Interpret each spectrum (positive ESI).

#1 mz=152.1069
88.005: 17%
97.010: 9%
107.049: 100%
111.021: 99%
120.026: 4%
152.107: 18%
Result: Neutral losses: C2H7N to 107.049. Ion formula probably C9H14NO+. Observed at 840 s.

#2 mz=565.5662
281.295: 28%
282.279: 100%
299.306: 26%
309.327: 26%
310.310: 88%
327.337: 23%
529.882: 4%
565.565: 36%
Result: [M+H]+ of C36H72N2O2; probably N-[2-(hexadecanoylamino)ethyl]octadecanamide, CCCCCCCCCCCCCCCCCC(=O)NCCNC(=O)CCCCCCCCCCCCCCC or a near isomer. (p = 0.73). Observed at 834 s.
Ranked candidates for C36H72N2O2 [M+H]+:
  N-[2-(hexadecanoylamino)ethyl]octadecanamide, CCCCCCCCCCCCCCCCCC(=O)NCCNC(=O)CCCCCCCCCCCCCCC: 0.73
  not listed: 0.27

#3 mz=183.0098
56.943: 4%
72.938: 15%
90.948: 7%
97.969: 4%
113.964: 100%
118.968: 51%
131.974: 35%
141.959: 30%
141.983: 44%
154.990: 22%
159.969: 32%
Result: Likely inorganic or metal-containing ion. (p = 0.80). Observed at 853 s.

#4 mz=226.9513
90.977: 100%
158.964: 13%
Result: Likely inorganic or metal-containing ion. (p = 0.65). Observed at 841 s.

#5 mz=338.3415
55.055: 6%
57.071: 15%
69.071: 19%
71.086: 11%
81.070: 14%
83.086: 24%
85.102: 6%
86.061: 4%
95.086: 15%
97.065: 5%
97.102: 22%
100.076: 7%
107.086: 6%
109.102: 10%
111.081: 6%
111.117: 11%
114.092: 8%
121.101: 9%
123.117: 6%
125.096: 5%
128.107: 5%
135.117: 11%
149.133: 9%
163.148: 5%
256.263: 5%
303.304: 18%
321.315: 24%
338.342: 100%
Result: Neutral losses: NH3 to 321.315, H2O + NH3 to 303.304. Likely formula C22H43NO ([M+H]+, ion C22H44NO+). (p = 0.96). Observed at 850 s.

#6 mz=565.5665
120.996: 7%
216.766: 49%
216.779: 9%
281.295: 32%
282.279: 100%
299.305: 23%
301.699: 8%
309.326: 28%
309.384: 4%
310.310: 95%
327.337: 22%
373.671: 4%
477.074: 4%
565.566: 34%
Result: [M+H]+ of C36H72N2O2; a weak lead is N-[2-(hexadecanoylamino)ethyl]octadecanamide, CCCCCCCCCCCCCCCCCC(=O)NCCNC(=O)CCCCCCCCCCCCCCC or something close to it. (p = 0.62). Observed at 828 s.
Ranked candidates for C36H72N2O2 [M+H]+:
  N-[2-(hexadecanoylamino)ethyl]octadecanamide, CCCCCCCCCCCCCCCCCC(=O)NCCNC(=O)CCCCCCCCCCCCCCC: 0.62
  not listed: 0.38

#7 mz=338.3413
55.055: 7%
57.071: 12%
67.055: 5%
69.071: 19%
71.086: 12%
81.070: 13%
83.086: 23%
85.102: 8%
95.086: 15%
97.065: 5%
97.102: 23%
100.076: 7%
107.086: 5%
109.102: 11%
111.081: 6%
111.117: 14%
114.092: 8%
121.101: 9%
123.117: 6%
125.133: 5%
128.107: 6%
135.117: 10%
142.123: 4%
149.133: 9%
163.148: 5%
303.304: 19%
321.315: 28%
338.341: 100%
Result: Neutral losses: NH3 to 321.315, H2O + NH3 to 303.304. Likely formula C22H43NO ([M+H]+, ion C22H44NO+). (p = 0.96). Observed at 824 s.

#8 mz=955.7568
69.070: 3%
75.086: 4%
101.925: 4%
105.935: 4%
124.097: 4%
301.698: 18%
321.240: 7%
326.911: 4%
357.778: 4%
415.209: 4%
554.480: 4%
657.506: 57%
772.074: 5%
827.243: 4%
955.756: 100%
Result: Ion formula probably C57H104NaO9+. Observed at 841 s.

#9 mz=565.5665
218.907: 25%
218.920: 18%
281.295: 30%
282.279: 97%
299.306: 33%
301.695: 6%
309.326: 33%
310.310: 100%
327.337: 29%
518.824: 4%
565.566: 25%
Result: Composition C36H73N2O2+; not identified further. Observed at 841 s.

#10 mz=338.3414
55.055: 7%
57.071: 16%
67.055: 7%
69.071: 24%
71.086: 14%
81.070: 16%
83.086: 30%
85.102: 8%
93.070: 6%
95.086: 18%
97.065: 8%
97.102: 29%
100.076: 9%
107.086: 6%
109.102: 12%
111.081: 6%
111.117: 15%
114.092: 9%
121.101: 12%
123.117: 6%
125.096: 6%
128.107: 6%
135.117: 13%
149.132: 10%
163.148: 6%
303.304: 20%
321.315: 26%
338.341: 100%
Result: Neutral losses: NH3 to 321.315, H2O + NH3 to 303.304. Likely formula C22H43NO ([M+H]+, ion C22H44NO+). Likely class: Fatty Acyls. (p = 0.96). Observed at 832 s.

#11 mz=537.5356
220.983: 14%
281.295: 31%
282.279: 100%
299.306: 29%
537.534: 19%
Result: [M+H]+ of C34H68N2O2; probably N-[2-(hexadecanoylamino)ethyl]hexadecanamide, CCCCCCCCCCCCCCCC(=O)NCCNC(=O)CCCCCCCCCCCCCCC or a near isomer. (p = 0.71). Observed at 844 s.
Ranked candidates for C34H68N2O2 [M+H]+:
  N-[2-(hexadecanoylamino)ethyl]hexadecanamide, CCCCCCCCCCCCCCCC(=O)NCCNC(=O)CCCCCCCCCCCCCCC: 0.71
  2-hexyl-N-[2-(2-hexyldecanoylamino)ethyl]decanamide, CCCCCCCCC(CCCCCC)C(=O)NCCNC(=O)C(CCCCCC)CCCCCCCC: 0.04
  not listed: 0.25

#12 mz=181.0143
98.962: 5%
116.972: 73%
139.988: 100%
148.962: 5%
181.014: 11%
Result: Likely inorganic or metal-containing ion. (p = 0.80). Observed at 843 s.

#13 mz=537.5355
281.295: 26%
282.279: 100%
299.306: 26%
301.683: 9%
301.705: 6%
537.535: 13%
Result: [M+H]+ of C34H68N2O2; probably N-[2-(hexadecanoylamino)ethyl]hexadecanamide, CCCCCCCCCCCCCCCC(=O)NCCNC(=O)CCCCCCCCCCCCCCC or a near isomer. (p = 0.72). Observed at 835 s.
Ranked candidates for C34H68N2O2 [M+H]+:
  N-[2-(hexadecanoylamino)ethyl]hexadecanamide, CCCCCCCCCCCCCCCC(=O)NCCNC(=O)CCCCCCCCCCCCCCC: 0.72
  2-hexyl-N-[2-(2-hexyldecanoylamino)ethyl]decanamide, CCCCCCCCC(CCCCCC)C(=O)NCCNC(=O)C(CCCCCC)CCCCCCCC: 0.04
  not listed: 0.24

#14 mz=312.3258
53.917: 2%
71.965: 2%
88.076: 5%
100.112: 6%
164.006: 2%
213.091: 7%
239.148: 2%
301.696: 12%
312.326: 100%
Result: Ion formula probably C20H42NO+. This scan alone may not settle the call. Observed at 845 s.

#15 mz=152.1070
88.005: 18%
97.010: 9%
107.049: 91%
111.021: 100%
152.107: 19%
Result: Neutral losses: C2H7N to 107.049. Ion formula probably C9H14NO+. Much of the strong signal is not assigned to this ion. Observed at 845 s.

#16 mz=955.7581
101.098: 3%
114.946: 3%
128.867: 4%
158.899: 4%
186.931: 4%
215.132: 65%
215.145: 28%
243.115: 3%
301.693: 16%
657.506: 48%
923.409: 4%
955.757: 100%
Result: Composition C57H104NaO9+; not identified further. This scan alone may not settle the call. Observed at 835 s.

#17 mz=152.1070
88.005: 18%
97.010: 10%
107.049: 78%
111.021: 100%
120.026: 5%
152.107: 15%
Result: Neutral losses: C2H7N to 107.049. Ion formula probably C9H14NO+. Much of the strong signal is not assigned to this ion. Observed at 828 s.

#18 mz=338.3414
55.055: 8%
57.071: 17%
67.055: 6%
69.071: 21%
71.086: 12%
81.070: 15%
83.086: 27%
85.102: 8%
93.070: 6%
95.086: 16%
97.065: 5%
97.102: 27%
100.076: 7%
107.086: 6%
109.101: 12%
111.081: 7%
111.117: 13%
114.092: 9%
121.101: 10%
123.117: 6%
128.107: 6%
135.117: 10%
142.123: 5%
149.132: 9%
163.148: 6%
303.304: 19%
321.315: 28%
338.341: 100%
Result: Neutral losses: NH3 to 321.315, H2O + NH3 to 303.304. Composition C22H44NO+; not identified further. (p = 1.00). Observed at 838 s.

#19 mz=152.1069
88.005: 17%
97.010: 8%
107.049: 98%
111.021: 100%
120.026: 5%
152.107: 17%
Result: Neutral losses: C2H7N to 107.049. Ion formula probably C9H14NO+. Much of the strong signal is not assigned to this ion. Observed at 834 s.

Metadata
MS platform: Q-Exactive HF
Study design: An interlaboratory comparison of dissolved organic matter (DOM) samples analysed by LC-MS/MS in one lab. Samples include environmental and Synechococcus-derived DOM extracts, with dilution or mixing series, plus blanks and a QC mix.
Preparation in this study: DOM extracted on PPL solid phase; LC-MS/MS on Q-Exactive HF in positive mode, data-dependent MS2.
Sample metadata: run type: pooled QC; method: Q-Exactive HF, positive mode, MS2
Data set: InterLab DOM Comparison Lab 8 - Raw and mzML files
